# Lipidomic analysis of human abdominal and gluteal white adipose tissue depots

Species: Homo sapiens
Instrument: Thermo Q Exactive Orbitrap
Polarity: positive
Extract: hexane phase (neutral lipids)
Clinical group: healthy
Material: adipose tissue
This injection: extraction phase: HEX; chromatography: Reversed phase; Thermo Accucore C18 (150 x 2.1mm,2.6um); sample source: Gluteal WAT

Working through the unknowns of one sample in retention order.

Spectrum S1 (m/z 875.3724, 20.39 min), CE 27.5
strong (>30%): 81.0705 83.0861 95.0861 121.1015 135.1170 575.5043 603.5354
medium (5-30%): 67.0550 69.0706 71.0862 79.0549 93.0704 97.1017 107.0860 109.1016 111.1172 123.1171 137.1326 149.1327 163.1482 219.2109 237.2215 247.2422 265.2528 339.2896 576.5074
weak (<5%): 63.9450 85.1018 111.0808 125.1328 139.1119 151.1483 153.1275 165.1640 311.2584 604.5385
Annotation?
Low-mass fragments fit 149.1327 C11H17+, 137.1326 C10H17+, 111.1172 C8H15+, 109.1016 C8H13+, 107.0860 C8H11+, 97.1017 C7H13+, 95.0861 C7H11+, 93.0704 C7H9+, 83.0861 C6H11+, 81.0705 C6H9+, 79.0549 C6H7+, 71.0862 C5H11+, 69.0706 C5H9+, 67.0550 C5H7+. The spectrum may be mixed.

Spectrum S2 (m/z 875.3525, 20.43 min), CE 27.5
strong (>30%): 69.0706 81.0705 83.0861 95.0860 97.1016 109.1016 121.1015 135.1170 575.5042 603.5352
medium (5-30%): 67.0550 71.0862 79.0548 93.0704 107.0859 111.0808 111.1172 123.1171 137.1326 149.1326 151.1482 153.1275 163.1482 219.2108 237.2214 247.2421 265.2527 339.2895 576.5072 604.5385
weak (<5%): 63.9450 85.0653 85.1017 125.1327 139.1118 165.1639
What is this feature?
Low-mass fragments fit 151.1482 C11H19+, 149.1326 C11H17+, 137.1326 C10H17+, 111.1172 C8H15+, 111.0808 C7H11O+, 109.1016 C8H13+, 107.0859 C8H11+, 97.1016 C7H13+, 95.0860 C7H11+, 93.0704 C7H9+, 83.0861 C6H11+, 81.0705 C6H9+, 79.0548 C6H7+, 71.0862 C5H11+, 69.0706 C5H9+, 67.0550 C5H7+. The spectrum may be mixed.

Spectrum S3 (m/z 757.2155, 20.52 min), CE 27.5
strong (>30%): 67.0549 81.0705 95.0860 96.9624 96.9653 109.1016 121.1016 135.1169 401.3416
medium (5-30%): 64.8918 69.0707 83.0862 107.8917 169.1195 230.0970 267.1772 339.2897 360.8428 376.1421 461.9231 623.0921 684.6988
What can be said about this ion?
Low-mass fragments fit 109.1016 C8H13+, 95.0860 C7H11+, 83.0862 C6H11+, 81.0705 C6H9+, 69.0707 C5H9+, 67.0549 C5H7+.

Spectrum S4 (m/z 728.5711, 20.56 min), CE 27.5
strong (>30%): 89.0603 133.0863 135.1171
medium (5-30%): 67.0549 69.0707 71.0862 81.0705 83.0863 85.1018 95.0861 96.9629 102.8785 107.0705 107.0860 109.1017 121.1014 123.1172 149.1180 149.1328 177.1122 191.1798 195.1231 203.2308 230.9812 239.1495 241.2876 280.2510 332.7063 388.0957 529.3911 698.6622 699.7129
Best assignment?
Low-mass fragments fit 149.1328 C11H17+, 149.1180 C7H17O3+, 133.0863 C6H13O3+, 109.1017 C8H13+, 107.0860 C8H11+, 107.0705 C4H11O3+, 95.0861 C7H11+, 89.0603 C4H9O2+, 85.1018 C6H13+, 83.0863 C6H11+, 81.0705 C6H9+, 71.0862 C5H11+, 69.0707 C5H9+, 67.0549 C5H7+.

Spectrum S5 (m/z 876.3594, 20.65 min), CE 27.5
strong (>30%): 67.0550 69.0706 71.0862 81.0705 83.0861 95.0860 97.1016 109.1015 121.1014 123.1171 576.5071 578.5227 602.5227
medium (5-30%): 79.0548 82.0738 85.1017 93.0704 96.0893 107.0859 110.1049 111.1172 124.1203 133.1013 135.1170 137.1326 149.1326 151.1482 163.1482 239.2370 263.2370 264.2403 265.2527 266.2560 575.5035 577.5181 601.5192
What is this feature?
Low-mass fragments fit 149.1326 C11H17+, 137.1326 C10H17+, 133.1013 C10H13+, 111.1172 C8H15+, 109.1015 C8H13+, 107.0859 C8H11+, 97.1016 C7H13+, 95.0860 C7H11+, 93.0704 C7H9+, 85.1017 C6H13+, 83.0861 C6H11+, 81.0705 C6H9+, 79.0548 C6H7+, 71.0862 C5H11+, 69.0706 C5H9+, 67.0550 C5H7+. The spectrum may be mixed.

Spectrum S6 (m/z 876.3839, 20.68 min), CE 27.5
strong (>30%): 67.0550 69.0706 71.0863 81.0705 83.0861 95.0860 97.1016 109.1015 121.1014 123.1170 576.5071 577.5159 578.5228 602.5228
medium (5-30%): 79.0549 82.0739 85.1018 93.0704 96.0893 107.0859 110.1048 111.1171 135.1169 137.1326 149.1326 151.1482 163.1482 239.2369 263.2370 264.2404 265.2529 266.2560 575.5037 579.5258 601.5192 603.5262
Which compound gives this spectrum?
Low-mass fragments fit 151.1482 C11H19+, 149.1326 C11H17+, 137.1326 C10H17+, 111.1171 C8H15+, 109.1015 C8H13+, 107.0859 C8H11+, 97.1016 C7H13+, 95.0860 C7H11+, 93.0704 C7H9+, 85.1018 C6H13+, 83.0861 C6H11+, 81.0705 C6H9+, 79.0549 C6H7+, 71.0863 C5H11+, 69.0706 C5H9+, 67.0550 C5H7+. The spectrum may be mixed.

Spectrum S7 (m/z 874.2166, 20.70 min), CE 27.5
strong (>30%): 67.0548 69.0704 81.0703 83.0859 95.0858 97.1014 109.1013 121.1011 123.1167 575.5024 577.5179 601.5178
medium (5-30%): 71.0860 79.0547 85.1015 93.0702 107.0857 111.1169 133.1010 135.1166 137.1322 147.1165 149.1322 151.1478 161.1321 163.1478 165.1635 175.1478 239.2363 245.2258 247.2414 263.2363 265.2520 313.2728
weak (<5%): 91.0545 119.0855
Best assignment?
Low-mass fragments fit 111.1169 C8H15+, 109.1013 C8H13+, 107.0857 C8H11+, 97.1014 C7H13+, 95.0858 C7H11+, 93.0702 C7H9+, 85.1015 C6H13+, 83.0859 C6H11+, 81.0703 C6H9+, 79.0547 C6H7+, 71.0860 C5H11+, 69.0704 C5H9+, 67.0548 C5H7+. The spectrum may be mixed.

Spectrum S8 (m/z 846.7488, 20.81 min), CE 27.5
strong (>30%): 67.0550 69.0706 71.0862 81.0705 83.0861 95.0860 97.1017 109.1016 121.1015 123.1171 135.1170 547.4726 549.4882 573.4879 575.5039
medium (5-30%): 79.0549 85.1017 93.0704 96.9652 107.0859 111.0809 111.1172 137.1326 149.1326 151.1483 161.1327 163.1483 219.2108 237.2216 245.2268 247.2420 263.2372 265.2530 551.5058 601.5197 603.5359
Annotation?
Low-mass fragments fit 163.1483 C12H19+, 161.1327 C12H17+, 151.1483 C11H19+, 149.1326 C11H17+, 137.1326 C10H17+, 111.1172 C8H15+, 111.0809 C7H11O+, 109.1016 C8H13+, 107.0859 C8H11+, 97.1017 C7H13+, 95.0860 C7H11+, 93.0704 C7H9+, 85.1017 C6H13+, 83.0861 C6H11+, 81.0705 C6H9+, 79.0549 C6H7+, 71.0862 C5H11+, 69.0706 C5H9+, 67.0550 C5H7+.

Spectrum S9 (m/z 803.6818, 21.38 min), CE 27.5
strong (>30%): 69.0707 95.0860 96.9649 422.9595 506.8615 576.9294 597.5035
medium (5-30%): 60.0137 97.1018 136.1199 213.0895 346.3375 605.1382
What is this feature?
Low-mass fragments fit 97.1018 C7H13+, 95.0860 C7H11+, 69.0707 C5H9+.

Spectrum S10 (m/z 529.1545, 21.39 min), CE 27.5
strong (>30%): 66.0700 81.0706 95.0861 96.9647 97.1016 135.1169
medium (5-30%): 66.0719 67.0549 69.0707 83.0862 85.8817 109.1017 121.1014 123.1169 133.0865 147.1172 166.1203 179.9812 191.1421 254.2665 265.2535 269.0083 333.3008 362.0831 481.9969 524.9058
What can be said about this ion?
Low-mass fragments fit 147.1172 C11H15+, 133.0865 C6H13O3+, 109.1017 C8H13+, 97.1016 C7H13+, 95.0861 C7H11+, 83.0862 C6H11+, 81.0706 C6H9+, 69.0707 C5H9+, 67.0549 C5H7+.

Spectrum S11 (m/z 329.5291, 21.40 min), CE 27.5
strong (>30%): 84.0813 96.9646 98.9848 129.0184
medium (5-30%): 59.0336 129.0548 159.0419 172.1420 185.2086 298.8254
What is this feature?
Low-mass fragments fit 129.0548 C6H9O3+, 84.0813 C5H10N+.

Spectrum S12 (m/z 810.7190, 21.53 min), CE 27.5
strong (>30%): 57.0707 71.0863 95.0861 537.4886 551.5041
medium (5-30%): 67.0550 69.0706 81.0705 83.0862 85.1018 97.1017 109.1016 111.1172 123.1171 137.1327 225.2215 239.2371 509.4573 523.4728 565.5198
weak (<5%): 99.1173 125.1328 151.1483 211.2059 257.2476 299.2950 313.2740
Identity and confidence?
Low-mass fragments fit 137.1327 C10H17+, 111.1172 C8H15+, 109.1016 C8H13+, 97.1017 C7H13+, 95.0861 C7H11+, 85.1018 C6H13+, 83.0862 C6H11+, 81.0705 C6H9+, 71.0863 C5H11+, 69.0706 C5H9+, 67.0550 C5H7+. The spectrum may be mixed.

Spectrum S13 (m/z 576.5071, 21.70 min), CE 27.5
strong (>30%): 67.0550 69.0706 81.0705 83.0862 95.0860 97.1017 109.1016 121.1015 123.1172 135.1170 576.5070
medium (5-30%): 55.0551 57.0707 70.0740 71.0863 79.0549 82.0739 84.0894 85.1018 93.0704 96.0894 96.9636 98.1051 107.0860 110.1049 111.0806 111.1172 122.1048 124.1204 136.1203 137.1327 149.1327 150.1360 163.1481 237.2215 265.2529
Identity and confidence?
Low-mass fragments fit 149.1327 C11H17+, 137.1327 C10H17+, 111.1172 C8H15+, 111.0806 C7H11O+, 109.1016 C8H13+, 107.0860 C8H11+, 97.1017 C7H13+, 95.0860 C7H11+, 93.0704 C7H9+, 85.1018 C6H13+, 83.0862 C6H11+, 81.0705 C6H9+, 79.0549 C6H7+, 71.0863 C5H11+, 69.0706 C5H9+, 67.0550 C5H7+.

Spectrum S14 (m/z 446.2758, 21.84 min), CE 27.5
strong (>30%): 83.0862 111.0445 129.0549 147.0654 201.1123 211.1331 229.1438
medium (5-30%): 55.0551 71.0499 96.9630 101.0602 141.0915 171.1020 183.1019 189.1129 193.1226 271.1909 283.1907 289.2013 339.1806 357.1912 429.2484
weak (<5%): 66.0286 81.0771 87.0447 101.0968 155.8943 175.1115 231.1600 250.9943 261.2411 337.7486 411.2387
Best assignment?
Low-mass fragments fit 171.1020 C9H15O3+, 141.0915 C8H13O2+, 129.0549 C6H9O3+, 111.0445 C6H7O2+, 101.0602 C5H9O2+, 83.0862 C6H11+, 71.0499 C4H7O+.

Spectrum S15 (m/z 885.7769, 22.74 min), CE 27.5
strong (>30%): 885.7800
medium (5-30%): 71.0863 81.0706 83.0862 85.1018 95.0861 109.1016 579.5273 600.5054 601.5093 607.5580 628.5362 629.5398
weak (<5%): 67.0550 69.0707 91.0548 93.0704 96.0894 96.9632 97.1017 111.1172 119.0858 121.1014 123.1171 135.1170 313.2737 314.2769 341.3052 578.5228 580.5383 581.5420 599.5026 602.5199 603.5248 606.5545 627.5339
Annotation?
Ion formula probably C55H104NaO6+.

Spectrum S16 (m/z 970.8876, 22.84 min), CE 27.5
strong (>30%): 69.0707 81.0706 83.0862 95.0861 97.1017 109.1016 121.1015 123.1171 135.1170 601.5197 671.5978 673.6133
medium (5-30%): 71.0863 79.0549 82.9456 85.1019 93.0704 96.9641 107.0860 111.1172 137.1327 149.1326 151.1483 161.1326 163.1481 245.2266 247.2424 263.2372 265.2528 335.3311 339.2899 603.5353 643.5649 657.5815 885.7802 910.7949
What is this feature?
Low-mass fragments fit 151.1483 C11H19+, 149.1326 C11H17+, 137.1327 C10H17+, 111.1172 C8H15+, 109.1016 C8H13+, 107.0860 C8H11+, 97.1017 C7H13+, 95.0861 C7H11+, 93.0704 C7H9+, 85.1019 C6H13+, 83.0862 C6H11+, 81.0706 C6H9+, 79.0549 C6H7+, 71.0863 C5H11+, 69.0707 C5H9+.

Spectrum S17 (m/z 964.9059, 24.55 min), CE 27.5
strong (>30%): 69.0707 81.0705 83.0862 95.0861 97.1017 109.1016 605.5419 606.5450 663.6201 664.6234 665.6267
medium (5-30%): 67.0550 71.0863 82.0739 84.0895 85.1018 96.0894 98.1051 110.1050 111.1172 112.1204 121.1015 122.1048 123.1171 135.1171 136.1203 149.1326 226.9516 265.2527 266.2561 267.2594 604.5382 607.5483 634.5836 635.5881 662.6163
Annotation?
Low-mass fragments fit 149.1326 C11H17+, 111.1172 C8H15+, 109.1016 C8H13+, 97.1017 C7H13+, 95.0861 C7H11+, 85.1018 C6H13+, 83.0862 C6H11+, 81.0705 C6H9+, 71.0863 C5H11+, 69.0707 C5H9+, 67.0550 C5H7+.
